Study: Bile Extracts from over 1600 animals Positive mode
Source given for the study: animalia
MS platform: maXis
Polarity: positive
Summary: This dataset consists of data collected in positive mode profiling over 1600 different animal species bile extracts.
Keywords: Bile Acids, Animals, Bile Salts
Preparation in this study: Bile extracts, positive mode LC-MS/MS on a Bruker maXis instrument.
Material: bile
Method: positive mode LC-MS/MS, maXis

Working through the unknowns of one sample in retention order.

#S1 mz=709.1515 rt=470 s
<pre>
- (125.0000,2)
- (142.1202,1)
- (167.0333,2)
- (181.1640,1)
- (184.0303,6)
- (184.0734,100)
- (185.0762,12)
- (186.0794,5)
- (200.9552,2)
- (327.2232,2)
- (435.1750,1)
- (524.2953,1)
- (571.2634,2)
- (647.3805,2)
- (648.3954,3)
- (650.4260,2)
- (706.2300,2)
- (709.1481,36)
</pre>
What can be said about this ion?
No confident match or formula.

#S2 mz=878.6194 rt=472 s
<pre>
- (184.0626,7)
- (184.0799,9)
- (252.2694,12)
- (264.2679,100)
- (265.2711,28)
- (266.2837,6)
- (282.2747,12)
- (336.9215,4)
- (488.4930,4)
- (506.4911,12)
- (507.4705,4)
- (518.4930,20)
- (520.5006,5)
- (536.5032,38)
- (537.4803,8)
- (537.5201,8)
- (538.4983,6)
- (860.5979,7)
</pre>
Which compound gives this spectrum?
Tentatively the lipid Hex2Cer 34:1;O3 (C46H87NO14, [M+H]+). (p = 0.80).
Fragment ions: 537.5201 C35H69O3+; 536.5032 C34H66NO3+; 518.4930 C34H64NO2+; 506.4911 C33H64NO2+; 266.2837 C18H36N+; 264.2679 C18H34N+; 252.2694 C17H34N+

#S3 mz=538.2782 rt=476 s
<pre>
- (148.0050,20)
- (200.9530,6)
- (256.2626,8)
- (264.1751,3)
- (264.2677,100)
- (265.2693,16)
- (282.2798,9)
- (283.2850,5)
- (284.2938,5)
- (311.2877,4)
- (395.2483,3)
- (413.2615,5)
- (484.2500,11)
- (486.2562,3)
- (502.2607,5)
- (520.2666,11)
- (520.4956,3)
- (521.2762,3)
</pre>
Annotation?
Tentative composition C26H45NNaO7S+. (p = 0.54).
Fragment ions: 520.2666 C26H43NNaO6S+ (loss of H2O); 284.2938 C18H38NO+; 282.2798 C18H36NO+; 256.2626 C16H34NO+

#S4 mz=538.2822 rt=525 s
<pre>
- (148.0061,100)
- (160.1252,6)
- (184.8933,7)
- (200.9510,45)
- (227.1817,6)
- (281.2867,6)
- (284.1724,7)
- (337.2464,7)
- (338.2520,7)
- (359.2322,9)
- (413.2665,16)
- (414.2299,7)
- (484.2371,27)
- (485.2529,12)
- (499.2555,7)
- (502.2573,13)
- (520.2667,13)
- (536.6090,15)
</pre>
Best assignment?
Tentative composition C26H45NNaO7S+. Likely class: Steroids and steroid derivatives. (p = 0.85).
Fragment ions: 520.2667 C26H43NNaO6S+ (loss of H2O); 284.1724 C11H26NO7+; 227.1817 C14H27S+; 148.0061 C4H6NO3S+

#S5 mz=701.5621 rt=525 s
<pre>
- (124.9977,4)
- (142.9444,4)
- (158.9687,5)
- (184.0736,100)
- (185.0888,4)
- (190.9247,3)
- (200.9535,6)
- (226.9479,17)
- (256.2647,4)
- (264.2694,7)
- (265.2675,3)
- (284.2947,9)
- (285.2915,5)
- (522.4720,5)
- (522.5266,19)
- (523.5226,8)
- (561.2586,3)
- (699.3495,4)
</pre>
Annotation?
Likely the lipid SM 34:2;O2 (C39H77N2O6P, [M+H]+). This scan alone may not settle the call. (p = 0.75).
Fragment ions: 522.5266 C34H68NO2+; 522.4720 C36H60NO+; 285.2915 C17H37N2O+; 284.2947 C18H38NO+; 264.2694 C18H34N+; 256.2647 C16H34NO+; 184.0736 C5H15NO4P+; 124.9977 C4HN2O3+

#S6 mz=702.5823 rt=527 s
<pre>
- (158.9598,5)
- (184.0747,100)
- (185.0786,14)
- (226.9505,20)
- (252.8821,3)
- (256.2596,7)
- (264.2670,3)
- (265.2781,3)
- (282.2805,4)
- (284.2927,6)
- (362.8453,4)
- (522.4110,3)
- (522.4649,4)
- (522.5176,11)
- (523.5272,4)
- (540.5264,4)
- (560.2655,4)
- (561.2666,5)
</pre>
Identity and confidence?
Mass differences fit C6H12O6 to 522.5176. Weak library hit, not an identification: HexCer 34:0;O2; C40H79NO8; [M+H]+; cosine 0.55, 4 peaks.
